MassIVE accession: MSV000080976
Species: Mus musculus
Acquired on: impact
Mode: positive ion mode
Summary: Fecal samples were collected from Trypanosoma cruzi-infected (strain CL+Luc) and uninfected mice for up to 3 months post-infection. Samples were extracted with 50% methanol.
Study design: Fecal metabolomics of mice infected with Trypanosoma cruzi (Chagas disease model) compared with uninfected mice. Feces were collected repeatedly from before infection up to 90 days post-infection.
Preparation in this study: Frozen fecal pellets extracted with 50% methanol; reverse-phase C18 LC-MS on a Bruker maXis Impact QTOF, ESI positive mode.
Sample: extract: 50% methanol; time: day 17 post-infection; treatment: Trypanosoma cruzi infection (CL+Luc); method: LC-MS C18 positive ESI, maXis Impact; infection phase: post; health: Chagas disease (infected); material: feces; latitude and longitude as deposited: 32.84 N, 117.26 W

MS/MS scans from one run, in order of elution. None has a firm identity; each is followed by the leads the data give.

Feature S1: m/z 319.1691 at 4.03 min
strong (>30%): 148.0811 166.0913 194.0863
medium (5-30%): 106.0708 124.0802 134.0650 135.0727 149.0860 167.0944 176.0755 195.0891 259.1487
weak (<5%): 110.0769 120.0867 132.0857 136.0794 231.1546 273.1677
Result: Best ion formula, uncertain: C17H23N2O4+. A better scan would help confirm this. Some main peaks are unassigned, so the spectrum may be mixed.

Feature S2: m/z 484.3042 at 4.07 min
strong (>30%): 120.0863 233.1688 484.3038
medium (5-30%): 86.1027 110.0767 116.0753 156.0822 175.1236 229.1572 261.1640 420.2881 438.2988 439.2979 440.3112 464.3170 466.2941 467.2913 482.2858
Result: Mass differences fit H2O to 466.2941, CH2O2 to 438.2988, CH2O2 + H2O to 420.2881. Small ions: 156.0822 C11H10N+. No confident formula. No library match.

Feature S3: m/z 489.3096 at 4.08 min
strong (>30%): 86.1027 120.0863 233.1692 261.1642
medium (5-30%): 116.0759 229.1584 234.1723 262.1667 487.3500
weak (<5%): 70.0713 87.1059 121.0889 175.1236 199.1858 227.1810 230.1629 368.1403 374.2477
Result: Ion C26H41N4O5+, likely [M+H]+ of C26H40N4O5; structure open. Some main peaks are unassigned, so the spectrum may be mixed.

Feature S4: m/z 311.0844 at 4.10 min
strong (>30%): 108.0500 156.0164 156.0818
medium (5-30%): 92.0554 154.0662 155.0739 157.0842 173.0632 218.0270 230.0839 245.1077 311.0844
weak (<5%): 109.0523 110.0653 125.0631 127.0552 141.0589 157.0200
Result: Likely Sulfadimethoxine, COc1cc(NS(=O)(=O)c2ccc(N)cc2)nc(OC)n1 (C12H14N4O4S, [M+H]+). (p = 0.78).
Candidates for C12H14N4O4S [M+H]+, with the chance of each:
  Sulfadimethoxine, COc1cc(NS(=O)(=O)c2ccc(N)cc2)nc(OC)n1 78%
  sulphamoprine, COc1cc(OC)nc(NS(=O)(=O)c2ccc(N)cc2)n1 9%
  Sulfadoxine, COc1ncnc(NS(=O)(=O)c2ccc(N)cc2)c1OC 5%
  not listed 8%
Fragment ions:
  156.0818 C11H10N+
  173.0632 C8H13O2S+
  311.0844 C12H15N4O4S+ (precursor)

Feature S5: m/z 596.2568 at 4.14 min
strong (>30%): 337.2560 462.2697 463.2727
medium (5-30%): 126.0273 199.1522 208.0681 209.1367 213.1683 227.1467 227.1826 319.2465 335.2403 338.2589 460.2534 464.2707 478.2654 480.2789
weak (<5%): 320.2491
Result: Tentatively 3-Sulfocholyltaurine, CC(CCC(=O)NCCS(=O)(=O)O)C1CCC2C3C(O)CC4CC(OS(=O)(=O)O)CCC4(C)C3CC(O)C12C or a related isomer (C26H45NO10S2, [M+H]+). (p = 0.53).
Candidates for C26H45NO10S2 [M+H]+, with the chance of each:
  3-Sulfocholyltaurine, CC(CCC(=O)NCCS(=O)(=O)O)C1CCC2C3C(O)CC4CC(OS(=O)(=O)O)CCC4(C)C3CC(O)C12C 40%
  CC(CCC(=O)NCCS(=O)(=O)O)C1CCC2C3C(OS(=O)(=O)O)CC4CC(O)CCC4(C)C3CC(O)C12C 13%
  CC(CCC(=O)NCCS(=O)(=O)O)C1CCC2C3C(OS(=O)(=O)O)C(O)C4CC(O)CCC4(C)C3CCC12C 6%
  not listed 41%
Fragment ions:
  199.1522 C12H23S+
  209.1367 C13H21S+
  213.1683 C13H25S+
  227.1467 C13H23OS+

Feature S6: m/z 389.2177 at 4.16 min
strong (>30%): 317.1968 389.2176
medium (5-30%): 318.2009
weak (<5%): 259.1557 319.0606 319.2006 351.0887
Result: Best ion formula, uncertain: C17H34NaO8+. (p = 0.80).
Candidates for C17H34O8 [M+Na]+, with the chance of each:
  CCCCOCCOCCOCCOCCOCCOCCC(=O)O 37%
  not listed 63%

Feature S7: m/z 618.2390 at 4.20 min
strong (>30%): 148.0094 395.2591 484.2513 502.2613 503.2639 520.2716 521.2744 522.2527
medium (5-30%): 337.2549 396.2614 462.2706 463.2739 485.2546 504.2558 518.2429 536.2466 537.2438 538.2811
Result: Tentatively 3-Sulfocholyltaurine, CC(CCC(=O)NCCS(=O)(=O)O)C1CCC2C3C(O)CC4CC(OS(=O)(=O)O)CCC4(C)C3CC(O)C12C or a related isomer (C26H45NO10S2, [M+Na]+). (p = 0.51).
Candidates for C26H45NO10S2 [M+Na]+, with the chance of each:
  3-Sulfocholyltaurine, CC(CCC(=O)NCCS(=O)(=O)O)C1CCC2C3C(O)CC4CC(OS(=O)(=O)O)CCC4(C)C3CC(O)C12C 13%
  CC(CCC(=O)NCCS(=O)(=O)O)C1CCC2C3C(OS(=O)(=O)O)CC4CC(O)CCC4(C)C3CC(O)C12C 9%
  CC(CCC(=O)NCCS(=O)(=O)O)C1CCC2C3C(OS(=O)(=O)O)C(O)C4CC(O)CCC4(C)C3CCC12C 7%
  not listed 71%
Fragment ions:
  520.2716 C26H43NNaO6S+ loss of H2O4S
  538.2811 C26H45NNaO7S+ loss of SO3

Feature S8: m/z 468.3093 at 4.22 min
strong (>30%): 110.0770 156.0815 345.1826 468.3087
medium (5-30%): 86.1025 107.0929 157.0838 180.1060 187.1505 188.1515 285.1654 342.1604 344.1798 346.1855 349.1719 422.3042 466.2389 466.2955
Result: Best ion formula, uncertain: C24H42N3O6+.

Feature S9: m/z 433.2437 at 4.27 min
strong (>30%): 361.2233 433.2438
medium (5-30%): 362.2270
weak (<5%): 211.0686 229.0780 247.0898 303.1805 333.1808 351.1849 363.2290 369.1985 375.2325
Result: Ion C19H38NaO9+, likely [M+Na]+ of C19H38O9; structure open. Class: Carboxylic acids and derivatives. (p = 0.72).
Candidates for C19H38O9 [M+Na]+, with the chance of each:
  CCCCOCCOCCOCCOCCOCCOCCOCCC(=O)O 23%
  not listed 77%

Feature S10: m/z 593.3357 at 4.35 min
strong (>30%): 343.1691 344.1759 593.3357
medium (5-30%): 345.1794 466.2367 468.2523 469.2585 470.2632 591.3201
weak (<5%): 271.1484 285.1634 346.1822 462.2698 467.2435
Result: Ion C33H45N4O6+, likely [M+H]+ of C33H44N4O6; structure open. Class: Tetrapyrroles and derivatives. (p = 0.88).
Candidates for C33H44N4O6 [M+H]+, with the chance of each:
  CCC1=C(C)C(=O)NC1CC1=NC(=Cc2[nH]c(CC3NC(=O)C(CC)C3C)c(C)c2CCC(=O)O)C(CCC(=O)O)=C1C (in silico) 12%
  CCC=C(C)C(Cc1[nH]c(C=C2N=C(CC3NC(=O)C(C)=C3CC)C(C)=C2CCC(=O)O)c(CCC(=O)O)c1C)NC=O 4%
  not listed 84%
Fragment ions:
  344.1759 C22H22N3O+
  467.2435 C28H35O6+
  469.2585 C28H37O6+
  593.3357 C33H45N4O6+ (precursor)

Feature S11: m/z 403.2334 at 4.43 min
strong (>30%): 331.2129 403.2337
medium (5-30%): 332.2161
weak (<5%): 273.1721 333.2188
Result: Ion C18H36NaO8+, likely [M+Na]+ of C18H36O8; structure open. (p = 0.85).
Candidates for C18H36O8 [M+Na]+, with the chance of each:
  CC(O)COC(C)COC(C)COC(C)COC(C)COCCC(=O)O 30%
  CCC(C)COCCOCCOCCOCCOCCOCCC(=O)O 12%
  CC(O)COC(C)COC(C)COC(C)COC(C)COC(C)C(=O)O (in silico) 3%
  not listed 55%

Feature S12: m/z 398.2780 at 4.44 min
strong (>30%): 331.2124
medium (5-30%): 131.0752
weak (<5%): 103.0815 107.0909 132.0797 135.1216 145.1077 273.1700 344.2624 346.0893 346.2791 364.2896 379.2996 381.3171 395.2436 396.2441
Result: Ion C18H40NO8+, likely [M+NH4]+ of C18H36O8; structure open. Another ion of the same compound would help confirm this. (p = 0.79).
Fragment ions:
  331.2124 C17H31O6+ loss of CH9NO2

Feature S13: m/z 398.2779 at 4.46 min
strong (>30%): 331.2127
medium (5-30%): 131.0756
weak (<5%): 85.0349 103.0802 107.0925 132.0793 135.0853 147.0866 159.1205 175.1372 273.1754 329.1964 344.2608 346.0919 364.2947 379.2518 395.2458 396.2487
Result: Ion C18H40NO8+, likely [M+NH4]+ of C18H36O8; structure open. Another ion of the same compound would help confirm this. (p = 0.78).
Fragment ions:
  331.2127 C17H31O6+ loss of CH9NO2

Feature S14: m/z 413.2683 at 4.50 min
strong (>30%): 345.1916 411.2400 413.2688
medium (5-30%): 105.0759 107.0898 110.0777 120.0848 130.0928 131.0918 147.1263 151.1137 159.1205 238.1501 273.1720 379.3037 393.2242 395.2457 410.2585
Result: Small ions: 151.1137 C10H15O+, 147.1263 C5H15N4O+. No confident formula. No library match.

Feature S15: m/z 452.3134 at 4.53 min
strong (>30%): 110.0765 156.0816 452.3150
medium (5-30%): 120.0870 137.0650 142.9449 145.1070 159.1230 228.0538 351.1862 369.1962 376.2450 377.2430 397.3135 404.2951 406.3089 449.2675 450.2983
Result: Best ion formula, uncertain: C24H42N3O5+.
